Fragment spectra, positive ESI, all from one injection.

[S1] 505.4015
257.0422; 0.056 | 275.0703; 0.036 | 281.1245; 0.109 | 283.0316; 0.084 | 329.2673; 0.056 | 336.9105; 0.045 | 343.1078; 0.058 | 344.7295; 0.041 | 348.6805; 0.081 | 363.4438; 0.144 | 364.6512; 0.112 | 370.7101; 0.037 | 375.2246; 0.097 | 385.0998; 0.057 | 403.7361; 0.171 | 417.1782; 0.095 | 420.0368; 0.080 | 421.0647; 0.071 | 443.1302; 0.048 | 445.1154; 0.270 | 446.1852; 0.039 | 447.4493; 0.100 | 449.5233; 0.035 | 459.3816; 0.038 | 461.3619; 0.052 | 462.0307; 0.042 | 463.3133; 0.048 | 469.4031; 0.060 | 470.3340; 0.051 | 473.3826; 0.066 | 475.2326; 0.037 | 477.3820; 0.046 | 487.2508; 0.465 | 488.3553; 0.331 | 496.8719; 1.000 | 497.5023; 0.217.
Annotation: Best ion formula, uncertain: C30H53N2O4+. A better scan would help confirm this. Retention 1054 s.

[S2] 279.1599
149.0240; 1.000 [C8H5O3+ loss of C8H18O] | 279.1586; 0.051 [precursor].
Annotation: Likely formula C16H22O4 ([M+H]+, ion C16H23O4+). Retention 1057 s.
Candidates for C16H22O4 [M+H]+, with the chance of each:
Dibutyl phthalate, CCCCOC(=O)c1ccccc1C(=O)OCCCC 0.35
Octyl hydrogen phthalate, CCCCCCCCOC(=O)c1ccccc1C(=O)O 0.06
Diisobutyl phthalate, CC(C)COC(=O)c1ccccc1C(=O)OCC(C)C 0.06
not listed 0.53

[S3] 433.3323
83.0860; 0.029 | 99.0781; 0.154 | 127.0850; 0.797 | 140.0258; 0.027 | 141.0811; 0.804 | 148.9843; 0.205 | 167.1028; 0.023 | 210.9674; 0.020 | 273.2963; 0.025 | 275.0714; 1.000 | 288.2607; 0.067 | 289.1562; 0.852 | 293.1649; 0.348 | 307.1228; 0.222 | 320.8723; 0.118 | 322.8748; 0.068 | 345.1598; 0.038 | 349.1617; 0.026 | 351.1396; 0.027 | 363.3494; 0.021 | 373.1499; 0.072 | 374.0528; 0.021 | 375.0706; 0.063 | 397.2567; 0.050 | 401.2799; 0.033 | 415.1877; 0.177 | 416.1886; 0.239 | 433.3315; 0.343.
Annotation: Best ion formula, uncertain: C27H45O4+. A better scan would help confirm this. Much of the strong signal is not assigned to this ion. Retention 1063 s.

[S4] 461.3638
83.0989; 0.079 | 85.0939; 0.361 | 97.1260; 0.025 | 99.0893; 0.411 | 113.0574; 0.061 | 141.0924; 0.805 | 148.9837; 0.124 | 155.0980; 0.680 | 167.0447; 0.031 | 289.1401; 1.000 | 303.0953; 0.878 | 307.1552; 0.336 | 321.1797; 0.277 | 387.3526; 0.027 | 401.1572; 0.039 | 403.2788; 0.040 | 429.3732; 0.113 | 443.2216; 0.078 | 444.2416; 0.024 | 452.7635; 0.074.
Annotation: Best ion formula, uncertain: C29H49O4+. A better scan would help confirm this. Much of the strong signal is not assigned to this ion. Retention 1072 s.

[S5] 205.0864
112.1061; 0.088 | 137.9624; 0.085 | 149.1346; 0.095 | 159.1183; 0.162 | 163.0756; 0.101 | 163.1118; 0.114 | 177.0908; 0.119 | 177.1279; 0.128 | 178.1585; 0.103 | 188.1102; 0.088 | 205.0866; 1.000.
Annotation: Best ion formula, uncertain: C12H13O3+. Retention 1072 s.

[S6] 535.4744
93.0700; 0.052 [C7H9+] | 95.0857; 0.302 [C7H11+] | 97.0651; 0.016 [C6H9O+] | 97.1013; 0.158 [C7H13+] | 99.0807; 0.015 [C6H11O+] | 107.0858; 0.063 [C8H11+] | 109.1015; 0.334 [C8H13+] | 111.0808; 0.024 [C7H11O+] | 111.1171; 0.083 [C8H15+] | 113.0965; 0.009 | 121.1016; 0.249 [C9H13+] | 123.1173; 0.140 [C9H15+] | 125.0962; 0.009 | 125.1328; 0.020 [C9H17+] | 135.1174; 0.204 [C10H15+] | 137.1330; 0.042 [C10H17+] | 139.1129; 0.015 [C9H15O+] | 149.1330; 0.067 [C11H17+] | 151.1491; 0.011 | 153.1283; 0.016 [C10H17O+] | 165.1649; 0.013 | 191.1801; 0.127 [C14H23+] | 209.1908; 0.224 [C14H25O+] | 235.2433; 0.027 [C17H31+] | 253.2536; 0.096 [C17H33O+] | 535.4742; 1.000 [precursor].
Annotation: Best ion formula, uncertain: C34H63O4+. Retention 1073 s.

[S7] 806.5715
184.0527; 1.000 | 568.3783; 0.021 | 626.5660; 0.141 | 644.5494; 0.078 | 721.4719; 0.117 [C40H68NO8P+•].
Annotation: Likely formula C46H80NO8P ([M+H]+, ion C46H81NO8P+). A better scan would help confirm this. Retention 1076 s.

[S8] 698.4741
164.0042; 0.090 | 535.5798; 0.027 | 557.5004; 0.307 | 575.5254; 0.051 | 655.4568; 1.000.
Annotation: Likely formula C36H70NO8P ([M+Na]+, ion C36H70NNaO8P+). A better scan would help confirm this. Retention 1077 s.

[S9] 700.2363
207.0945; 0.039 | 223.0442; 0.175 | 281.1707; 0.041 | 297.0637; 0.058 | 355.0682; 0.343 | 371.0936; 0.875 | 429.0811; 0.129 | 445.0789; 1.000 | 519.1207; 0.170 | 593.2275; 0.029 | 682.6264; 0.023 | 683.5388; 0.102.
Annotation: Likely siloxane background ion. A better scan would help confirm this. Retention 1088 s.

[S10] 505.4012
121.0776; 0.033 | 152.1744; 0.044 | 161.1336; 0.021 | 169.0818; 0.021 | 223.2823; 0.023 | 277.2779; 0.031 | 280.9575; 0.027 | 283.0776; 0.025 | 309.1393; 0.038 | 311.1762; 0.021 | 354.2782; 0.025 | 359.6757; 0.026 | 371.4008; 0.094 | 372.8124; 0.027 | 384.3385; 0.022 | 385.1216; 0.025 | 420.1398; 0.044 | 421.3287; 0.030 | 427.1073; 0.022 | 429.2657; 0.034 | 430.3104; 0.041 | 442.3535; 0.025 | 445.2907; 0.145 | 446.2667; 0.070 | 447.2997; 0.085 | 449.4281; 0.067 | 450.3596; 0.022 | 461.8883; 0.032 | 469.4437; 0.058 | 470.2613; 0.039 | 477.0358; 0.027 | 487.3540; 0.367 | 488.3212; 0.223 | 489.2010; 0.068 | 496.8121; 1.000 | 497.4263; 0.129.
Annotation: Best ion formula, uncertain: C30H53N2O4+. A better scan would help confirm this. Much of the strong signal is not assigned to this ion. Retention 1091 s.

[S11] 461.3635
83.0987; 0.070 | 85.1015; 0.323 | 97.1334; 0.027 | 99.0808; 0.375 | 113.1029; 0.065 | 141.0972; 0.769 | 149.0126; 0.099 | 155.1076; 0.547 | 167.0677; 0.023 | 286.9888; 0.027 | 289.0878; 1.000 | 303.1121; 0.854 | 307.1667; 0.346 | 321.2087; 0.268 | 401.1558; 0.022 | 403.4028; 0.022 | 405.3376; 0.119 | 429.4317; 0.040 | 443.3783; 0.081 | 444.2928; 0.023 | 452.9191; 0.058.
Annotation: Best ion formula, uncertain: C29H49O4+. A better scan would help confirm this. Much of the strong signal is not assigned to this ion. Retention 1092 s.

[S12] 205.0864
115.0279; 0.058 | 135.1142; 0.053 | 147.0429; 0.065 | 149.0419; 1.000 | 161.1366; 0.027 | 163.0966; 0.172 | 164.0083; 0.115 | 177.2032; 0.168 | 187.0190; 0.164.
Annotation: Best ion formula, uncertain: C12H13O3+. A better scan would help confirm this. Much of the strong signal is not assigned to this ion. Retention 1095 s.

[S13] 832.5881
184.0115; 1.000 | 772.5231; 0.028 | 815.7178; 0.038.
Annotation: Best ion formula, uncertain: C48H83NO8P+. A better scan would help confirm this. Retention 1098 s.

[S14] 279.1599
149.0238; 1.000 [C8H5O3+ loss of C8H18O] | 279.1578; 0.029 [precursor].
Annotation: Likely formula C16H22O4 ([M+H]+, ion C16H23O4+). Retention 1102 s.
Candidates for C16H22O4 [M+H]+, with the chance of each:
Dibutyl phthalate, CCCCOC(=O)c1ccccc1C(=O)OCCCC 0.30
Diisobutyl phthalate, CC(C)COC(=O)c1ccccc1C(=O)OCC(C)C 0.07
Octyl hydrogen phthalate, CCCCCCCCOC(=O)c1ccccc1C(=O)O 0.06
not listed 0.57

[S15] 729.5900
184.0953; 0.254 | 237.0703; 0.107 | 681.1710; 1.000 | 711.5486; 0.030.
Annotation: Best ion formula, uncertain: C41H82N2O6P+. A better scan would help confirm this. Much of the strong signal is not assigned to this ion. Retention 1114 s.

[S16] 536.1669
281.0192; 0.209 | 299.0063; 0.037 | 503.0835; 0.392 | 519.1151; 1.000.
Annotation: Likely siloxane background ion. A better scan would help confirm this. Retention 1120 s.

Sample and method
Mass spectrometer: LTQ Velos ETD
Run type: pooled QC
Method: lipidomics LC-MS/MS positive mode
Study: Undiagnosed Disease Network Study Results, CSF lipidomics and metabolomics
